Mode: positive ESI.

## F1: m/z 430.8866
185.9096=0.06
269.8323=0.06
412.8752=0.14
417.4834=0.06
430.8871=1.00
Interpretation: Reads as inorganic or metal-containing ion. Estimated probability 0.65. Elutes at 21.7 min.

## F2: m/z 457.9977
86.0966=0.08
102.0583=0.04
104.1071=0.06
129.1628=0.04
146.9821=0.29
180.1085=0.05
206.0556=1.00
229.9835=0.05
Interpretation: By mass alone: 104.1071 C5H14NO+, 86.0966 C5H12N+. Elutes at 17.1 min.

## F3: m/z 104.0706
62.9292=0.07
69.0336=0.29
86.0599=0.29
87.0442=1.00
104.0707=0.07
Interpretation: [M+H]+ of C4H9NO2, probably gamma-Aminobutyric acid, NCCCC(=O)O. Estimated probability 0.75. Elutes at 10.5 min.
Chance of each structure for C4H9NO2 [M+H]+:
  0.75 gamma-Aminobutyric acid, NCCCC(=O)O
  0.25 something else
Assigned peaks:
  104.0707 C4H10NO2+ (precursor)
  87.0442 C4H7O2+ (NH3 lost)
  86.0599 C4H8NO+ (H2O lost)
  69.0336 C4H5O+ (H2O + NH3 lost)

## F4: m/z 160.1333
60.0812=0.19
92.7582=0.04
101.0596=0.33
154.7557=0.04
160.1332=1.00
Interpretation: The ion is C8H18NO2+. Estimated probability 1.00. Elutes at 12.2 min.
Assigned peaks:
  160.1332 C8H18NO2+ (precursor)
  101.0596 C5H9O2+ (C3H9N lost)
  60.0812 C3H10N+

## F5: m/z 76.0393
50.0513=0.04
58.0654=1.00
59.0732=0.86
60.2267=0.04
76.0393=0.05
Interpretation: Ion formula probably C2H6NO2+. Some main peaks are unassigned, so the spectrum may be mixed. Elutes at 10.3 min.

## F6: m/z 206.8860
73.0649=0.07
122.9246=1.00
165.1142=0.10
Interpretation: Reads as inorganic or metal-containing ion. Estimated probability 0.65. Elutes at 9.7 min.

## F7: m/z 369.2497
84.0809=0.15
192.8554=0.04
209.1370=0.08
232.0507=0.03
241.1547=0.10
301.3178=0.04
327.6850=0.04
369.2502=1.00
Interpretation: By mass alone: 84.0809 C5H10N+. Tentative formulas, best first: C18H33N4O4+ 0.24. Elutes at 20.4 min.

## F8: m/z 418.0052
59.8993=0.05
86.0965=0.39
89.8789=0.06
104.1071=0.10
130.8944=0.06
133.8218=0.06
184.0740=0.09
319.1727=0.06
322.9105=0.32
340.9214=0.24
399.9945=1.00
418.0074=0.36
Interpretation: Ion formula probably C15H18BrNO6P+. Estimated probability 0.50. Elutes at 17.0 min.
Assigned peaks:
  418.0074 C15H18BrNO6P+ (precursor)
  399.9945 C15H16BrNO5P+ (H2O lost)
  340.9214 C12H7BrO5P+ (C3H11NO lost)
  104.1071 C5H14NO+
  86.0965 C5H12N+

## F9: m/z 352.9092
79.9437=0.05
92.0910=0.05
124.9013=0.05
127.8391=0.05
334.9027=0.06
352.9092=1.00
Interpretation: Reads as inorganic or metal-containing ion. Estimated probability 0.65. Elutes at 25.1 min.

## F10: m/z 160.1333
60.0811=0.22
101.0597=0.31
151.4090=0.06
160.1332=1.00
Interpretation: The ion is C8H18NO2+. Estimated probability 1.00. Elutes at 12.8 min.
Assigned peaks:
  160.1332 C8H18NO2+ (precursor)
  101.0597 C5H9O2+ (C3H9N lost)
  60.0811 C3H10N+

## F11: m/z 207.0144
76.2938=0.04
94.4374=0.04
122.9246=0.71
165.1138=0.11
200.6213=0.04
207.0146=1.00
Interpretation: The ion is C5H9KN2NaO3+. Another ion of the same compound would help confirm this. Elutes at 9.7 min.

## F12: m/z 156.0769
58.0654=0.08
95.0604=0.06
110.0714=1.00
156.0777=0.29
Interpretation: [M+H]+ of C6H9N3O2, probably histidine, NC(Cc1c[nH]cn1)C(=O)O. Likely class: Carboxylic acids and derivatives. Estimated probability 0.89. Elutes at 10.7 min.
Chance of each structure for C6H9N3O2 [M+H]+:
  0.89 histidine, NC(Cc1c[nH]cn1)C(=O)O
  0.11 something else
Assigned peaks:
  156.0777 C6H10N3O2+ (precursor)
  110.0714 C5H8N3+ histidine immonium
  95.0604 C5H7N2+ (CH3NO2 lost)
  58.0654 C3H8N+ (C3H2N2O2 lost)

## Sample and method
Instrument: Q Exactive HF
Preparation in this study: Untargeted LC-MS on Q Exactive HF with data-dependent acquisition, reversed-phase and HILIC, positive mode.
Sample metadata: method: HILIC, positive mode, DDA; run type: pooled QC
Study: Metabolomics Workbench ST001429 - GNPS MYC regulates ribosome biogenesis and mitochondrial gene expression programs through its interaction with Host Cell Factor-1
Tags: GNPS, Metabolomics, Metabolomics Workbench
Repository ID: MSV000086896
